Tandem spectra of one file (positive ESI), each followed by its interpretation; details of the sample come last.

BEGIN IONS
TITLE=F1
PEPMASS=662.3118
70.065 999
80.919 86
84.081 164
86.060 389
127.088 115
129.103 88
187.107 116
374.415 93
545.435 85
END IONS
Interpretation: Low-mass fragments fit 86.060 C4H8NO+, 84.081 C5H10N+, 70.065 C4H8N+. Often a marker: 84.081 (lysine or pipecolate immonium), 70.065 (proline immonium); isomers are possible. RT 13.6 min. Collision energy 50.

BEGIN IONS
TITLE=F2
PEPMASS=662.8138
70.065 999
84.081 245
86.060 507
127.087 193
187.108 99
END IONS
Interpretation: Low-mass fragments fit 127.087 C6H11N2O+, 86.060 C4H8NO+, 84.081 C5H10N+, 70.065 C4H8N+. Often a marker: 84.081 (lysine or pipecolate immonium), 70.065 (proline immonium); isomers are possible. RT 13.6 min. Collision energy 50.

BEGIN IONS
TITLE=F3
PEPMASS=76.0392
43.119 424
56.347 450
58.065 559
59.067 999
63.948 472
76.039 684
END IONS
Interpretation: Ion formula probably C2H6NO2+. Much of the strong signal is not assigned to this ion. RT 13.6 min. Collision energy 50.

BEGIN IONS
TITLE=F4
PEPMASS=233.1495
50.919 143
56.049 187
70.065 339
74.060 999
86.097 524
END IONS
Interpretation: Fragment formulas: 86.097 C5H12N+, 74.060 C3H8NO+, 70.065 C4H8N+, 56.049 C3H6N+. C10H21N2O4+; most likely C10H20N2O4 as [M+H]+. No structure assigned. Likely class: Carboxylic acids and derivatives. Confidence 0.90. RT 13.6 min. Collision energy 50.
Structure candidates for C10H20N2O4 [M+H]+, most likely first: 0.07 2-[(3-amino-2-hydroxybutanoyl)amino]-4-methylpentanoic acid, CC(C)CC(NC(=O)C(O)C(C)N)C(=O)O; 0.04 Threonylleucine, CC(C)CC(NC(=O)C(N)C(C)O)C(=O)O; 0.89 none of these

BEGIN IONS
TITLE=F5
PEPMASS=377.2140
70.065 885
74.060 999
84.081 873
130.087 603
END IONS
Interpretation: C14H29N6O6+; most likely C14H28N6O6 as [M+H]+. No structure assigned. Likely class: Polypeptides. A better scan would help confirm this. Confidence 0.82. RT 13.7 min. Collision energy 50.

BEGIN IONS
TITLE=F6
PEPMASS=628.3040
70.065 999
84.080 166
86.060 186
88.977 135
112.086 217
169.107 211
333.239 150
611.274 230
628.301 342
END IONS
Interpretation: Low-mass fragments fit 112.086 C5H10N3+, 86.060 C4H8NO+, 70.065 C4H8N+. Often a marker: 70.065 (proline immonium); isomers are possible. RT 14.1 min. Collision energy 50.

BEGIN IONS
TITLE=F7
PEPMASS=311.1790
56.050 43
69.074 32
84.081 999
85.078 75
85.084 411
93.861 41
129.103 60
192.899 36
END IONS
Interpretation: C15H24N3O4+; most likely C15H23N3O4 as [M+H]+. No structure assigned. What was isolated is the M+1 isotope of that ion. Confidence 0.73. RT 14.4 min. Collision energy 50.

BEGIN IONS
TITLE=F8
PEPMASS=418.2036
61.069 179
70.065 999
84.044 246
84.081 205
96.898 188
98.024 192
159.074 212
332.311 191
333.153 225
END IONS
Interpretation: Low-mass fragments fit 98.024 C4H4NO2+, 84.081 C5H10N+, 84.044 C4H6NO+, 70.065 C4H8N+. Often a marker: 84.081 (lysine or pipecolate immonium), 84.044 (glutamate or glutamine fragment), 70.065 (proline immonium); isomers are possible. RT 14.5 min. Collision energy 50.

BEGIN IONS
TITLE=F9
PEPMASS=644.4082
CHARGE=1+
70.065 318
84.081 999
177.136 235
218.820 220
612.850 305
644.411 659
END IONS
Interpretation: Low-mass fragments fit 84.081 C5H10N+, 70.065 C4H8N+. Often a marker: 84.081 (lysine or pipecolate immonium), 70.065 (proline immonium); isomers are possible. RT 14.5 min. Collision energy 50.

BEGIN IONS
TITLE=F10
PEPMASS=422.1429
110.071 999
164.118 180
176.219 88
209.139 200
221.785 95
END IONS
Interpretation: C14H25N5O8P+; most likely C14H24N5O8P as [M+H]+. No structure assigned. Likely class: Carboxylic acids and derivatives. A better scan would help confirm this. Confidence 0.89. RT 14.6 min. Collision energy 50.
Structure candidates for C14H24N5O8P [M+H]+, most likely first: 0.18 CC(C)C(NC(=O)C(N)Cc1cnc[nH]1)C(=O)NC(COP(=O)(O)O)C(=O)O (in silico); 0.82 none of these

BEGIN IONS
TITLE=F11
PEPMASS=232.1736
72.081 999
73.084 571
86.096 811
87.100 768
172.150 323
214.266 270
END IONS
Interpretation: Composition C11H23N2O3+; not identified further. What was isolated is the M+1 isotope of that ion. RT 14.7 min. Collision energy 50.

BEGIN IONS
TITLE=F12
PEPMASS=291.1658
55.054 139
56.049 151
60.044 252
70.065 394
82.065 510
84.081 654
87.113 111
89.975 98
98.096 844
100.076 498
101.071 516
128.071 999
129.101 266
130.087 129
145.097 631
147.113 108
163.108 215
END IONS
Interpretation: Peaks explained: 145.097 C6H13N2O2+, 128.071 C6H10NO2+, 98.096 C6H12N+, 84.081 C5H10N+. C11H23N4O5+; most likely C11H22N4O5 as [M+H]+. No structure assigned. Likely class: Carboxylic acids and derivatives. Confidence 0.80. RT 14.7 min. Collision energy 50.

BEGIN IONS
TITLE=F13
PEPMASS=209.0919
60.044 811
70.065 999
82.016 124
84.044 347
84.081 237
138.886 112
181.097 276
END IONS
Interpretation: Peaks explained: 181.097 C9H13N2O2+, 84.081 C5H10N+, 84.044 C4H6NO+, 70.065 C4H8N+, 60.044 C2H6NO+. Ion formula probably C10H13N2O3+. Confidence 0.85. The spectrum may be mixed. RT 14.7 min. Collision energy 50.
Structure candidates for C10H14N2O4 [M+H-H2O]+, most likely first: 0.20 PyroGlu-Pro, O=C1CCC(C(=O)N2CCCC2C(=O)O)N1; 0.80 none of these

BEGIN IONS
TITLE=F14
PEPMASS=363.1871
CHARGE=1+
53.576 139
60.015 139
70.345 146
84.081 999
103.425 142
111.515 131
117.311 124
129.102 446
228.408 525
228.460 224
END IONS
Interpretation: Peaks explained: 129.102 C6H13N2O+, 84.081 C5H10N+. Ion formula probably C14H27N4O7+. Much of the strong signal is not assigned to this ion. RT 14.8 min. Collision energy 50.

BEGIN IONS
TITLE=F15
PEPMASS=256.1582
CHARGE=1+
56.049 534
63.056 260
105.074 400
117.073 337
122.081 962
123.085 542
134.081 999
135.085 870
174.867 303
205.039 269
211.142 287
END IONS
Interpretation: Composition C9H23N2O6+; not identified further. What was isolated is the M+1 isotope of that ion. RT 15.0 min. Collision energy 50.

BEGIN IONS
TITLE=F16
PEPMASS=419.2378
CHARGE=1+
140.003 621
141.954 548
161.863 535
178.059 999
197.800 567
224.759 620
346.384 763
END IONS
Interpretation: Composition C18H32N6NaO4+; not identified further. A better scan would help confirm this. Much of the strong signal is not assigned to this ion. RT 15.0 min. Collision energy 50.

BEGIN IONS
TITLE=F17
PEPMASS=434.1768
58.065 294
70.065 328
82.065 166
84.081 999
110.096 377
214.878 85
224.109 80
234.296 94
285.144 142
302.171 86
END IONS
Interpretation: Candidate ion formulas, none certain: C17H28N3O10+ (81% of fragment height). If right, neutral C17H27N3O10, [M+H]+. If C17H28N3O10+: peaks explained: 110.096 C7H12N+, 84.081 C5H10N+, 70.065 C4H8N+, 58.065 C3H8N+. RT 15.1 min. Collision energy 50.

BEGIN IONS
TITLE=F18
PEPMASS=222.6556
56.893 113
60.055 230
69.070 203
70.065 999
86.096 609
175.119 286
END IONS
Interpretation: No annotation. RT 15.4 min. Collision energy 50.

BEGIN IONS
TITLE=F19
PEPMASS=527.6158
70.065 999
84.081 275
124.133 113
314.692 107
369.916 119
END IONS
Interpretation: Low-mass fragments fit 84.081 C5H10N+, 70.065 C4H8N+. Often a marker: 84.081 (lysine or pipecolate immonium), 70.065 (proline immonium); isomers are possible. The spectrum may be mixed. RT 15.5 min. Collision energy 50.

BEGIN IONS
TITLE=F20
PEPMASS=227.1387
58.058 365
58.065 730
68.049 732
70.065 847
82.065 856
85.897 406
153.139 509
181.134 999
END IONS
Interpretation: Mass differences fit CH2O2 to 181.134, C2H2O3 to 153.139. Fragments: 181.134 C10H17N2O+, 153.139 C9H17N2+, 82.065 C5H8N+, 70.065 C4H8N+, 68.049 C4H6N+, 58.065 C3H8N+. C11H19N2O3+; most likely C11H18N2O3 as [M+H]+. No structure assigned. Likely class: Carboxylic acids and derivatives. Confidence 0.90. RT 15.6 min. Collision energy 50.

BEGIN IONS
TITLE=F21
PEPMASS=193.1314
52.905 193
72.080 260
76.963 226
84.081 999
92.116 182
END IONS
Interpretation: Low-mass fragments fit 84.081 C5H10N+, 72.080 C4H10N+. Often a marker: 84.081 (lysine or pipecolate immonium); isomers are possible. RT 15.8 min. Collision energy 50.

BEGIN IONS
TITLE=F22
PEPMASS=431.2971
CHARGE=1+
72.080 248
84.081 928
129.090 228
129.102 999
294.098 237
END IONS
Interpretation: C19H39N6O5+; most likely C19H38N6O5 as [M+H]+. No structure assigned. Likely class: Polypeptides. A better scan would help confirm this. Confidence 0.89. RT 15.9 min. Collision energy 50.

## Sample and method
Species: Escherichia coli
Instrument: Thermo Orbitrap Exploris 240
Sample: time: 2 h; strain: clinical isolate; material: culture supernatant; dose: 4x MIC
Study: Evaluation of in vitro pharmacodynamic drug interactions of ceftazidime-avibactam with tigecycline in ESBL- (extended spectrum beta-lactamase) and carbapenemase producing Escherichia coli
